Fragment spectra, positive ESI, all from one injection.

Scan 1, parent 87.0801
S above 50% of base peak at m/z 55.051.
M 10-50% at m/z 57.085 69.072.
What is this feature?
Tentative composition C5H11O+. Some main peaks are unassigned, so the spectrum may be mixed. RT 823 s.

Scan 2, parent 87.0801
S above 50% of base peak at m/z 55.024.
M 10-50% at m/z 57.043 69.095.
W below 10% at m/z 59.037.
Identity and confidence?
Ion formula C5H11O+; adduct and structure open. This scan alone may not settle the call. Some main peaks are unassigned, so the spectrum may be mixed. RT 827 s.

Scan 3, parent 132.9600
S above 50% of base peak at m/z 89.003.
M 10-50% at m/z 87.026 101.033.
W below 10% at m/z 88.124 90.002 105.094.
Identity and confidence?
Reads as inorganic or metal-containing ion. This scan alone may not settle the call. RT 877 s.

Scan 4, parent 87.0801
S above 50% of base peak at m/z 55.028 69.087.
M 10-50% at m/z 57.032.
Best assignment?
Tentative composition C5H11O+. This scan alone may not settle the call. Some main peaks are unassigned, so the spectrum may be mixed. RT 843 s.

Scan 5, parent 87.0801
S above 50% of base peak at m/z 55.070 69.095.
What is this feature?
Ion formula C5H11O+; adduct and structure open. This scan alone may not settle the call. Some main peaks are unassigned, so the spectrum may be mixed. RT 841 s.

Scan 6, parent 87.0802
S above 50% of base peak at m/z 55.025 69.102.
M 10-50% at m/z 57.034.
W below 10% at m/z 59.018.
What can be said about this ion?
Ion formula C5H11O+; adduct and structure open. This scan alone may not settle the call. Some main peaks are unassigned, so the spectrum may be mixed. RT 835 s.

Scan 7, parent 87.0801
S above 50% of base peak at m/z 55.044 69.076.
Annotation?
Ion formula C5H11O+; adduct and structure open. This scan alone may not settle the call. Some main peaks are unassigned, so the spectrum may be mixed. RT 837 s.

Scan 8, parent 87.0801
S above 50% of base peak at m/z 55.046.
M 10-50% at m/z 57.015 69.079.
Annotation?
Ion formula C5H11O+; adduct and structure open. This scan alone may not settle the call. Some main peaks are unassigned, so the spectrum may be mixed. RT 825 s.

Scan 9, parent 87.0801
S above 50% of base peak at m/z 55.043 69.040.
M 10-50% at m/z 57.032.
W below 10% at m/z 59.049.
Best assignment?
Ion formula C5H11O+; adduct and structure open. This scan alone may not settle the call. Some main peaks are unassigned, so the spectrum may be mixed. RT 834 s.

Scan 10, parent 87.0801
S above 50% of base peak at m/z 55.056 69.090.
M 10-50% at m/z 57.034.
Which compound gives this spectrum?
Tentative composition C5H11O+. This scan alone may not settle the call. Some main peaks are unassigned, so the spectrum may be mixed. RT 840 s.

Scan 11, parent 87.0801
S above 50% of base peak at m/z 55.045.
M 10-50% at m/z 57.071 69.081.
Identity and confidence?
Ion formula C5H11O+; adduct and structure open. This scan alone may not settle the call. Some main peaks are unassigned, so the spectrum may be mixed. RT 831 s.

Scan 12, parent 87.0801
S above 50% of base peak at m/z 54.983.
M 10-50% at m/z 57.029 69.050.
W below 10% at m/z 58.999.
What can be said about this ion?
Tentative composition C5H11O+. This scan alone may not settle the call. Some main peaks are unassigned, so the spectrum may be mixed. RT 821 s.

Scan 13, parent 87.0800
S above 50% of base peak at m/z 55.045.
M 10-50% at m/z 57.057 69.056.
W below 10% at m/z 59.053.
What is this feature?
Tentative composition C5H11O+. This scan alone may not settle the call. Some main peaks are unassigned, so the spectrum may be mixed. RT 816 s.

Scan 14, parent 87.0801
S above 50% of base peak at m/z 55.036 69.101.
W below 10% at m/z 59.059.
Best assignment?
Tentative composition C5H11O+. This scan alone may not settle the call. Some main peaks are unassigned, so the spectrum may be mixed. RT 836 s.

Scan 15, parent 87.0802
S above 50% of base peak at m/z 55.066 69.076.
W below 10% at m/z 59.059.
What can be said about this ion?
Tentative composition C5H11O+. This scan alone may not settle the call. Some main peaks are unassigned, so the spectrum may be mixed. RT 838 s.

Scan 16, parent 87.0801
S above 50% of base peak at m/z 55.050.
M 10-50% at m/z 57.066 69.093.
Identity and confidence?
Ion formula C5H11O+; adduct and structure open. This scan alone may not settle the call. Some main peaks are unassigned, so the spectrum may be mixed. RT 826 s.

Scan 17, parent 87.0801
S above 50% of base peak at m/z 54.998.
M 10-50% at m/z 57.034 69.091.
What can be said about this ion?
Ion formula C5H11O+; adduct and structure open. This scan alone may not settle the call. Some main peaks are unassigned, so the spectrum may be mixed. RT 824 s.

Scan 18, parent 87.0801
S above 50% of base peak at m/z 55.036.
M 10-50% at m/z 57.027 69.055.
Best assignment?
Ion formula C5H11O+; adduct and structure open. This scan alone may not settle the call. Some main peaks are unassigned, so the spectrum may be mixed. RT 830 s.

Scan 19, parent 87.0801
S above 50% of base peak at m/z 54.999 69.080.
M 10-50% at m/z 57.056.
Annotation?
Ion formula C5H11O+; adduct and structure open. This scan alone may not settle the call. Some main peaks are unassigned, so the spectrum may be mixed. RT 832 s.

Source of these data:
Species: Homo sapiens
Acquired on: LTQ Orbitrap Velos (Thermo Scientific)
Preparation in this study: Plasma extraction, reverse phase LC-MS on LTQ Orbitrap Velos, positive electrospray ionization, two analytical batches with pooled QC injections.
Material: maternal plasma
Project: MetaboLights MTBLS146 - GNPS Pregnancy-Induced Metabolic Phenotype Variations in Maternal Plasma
Tags: Homo sapiens
Repository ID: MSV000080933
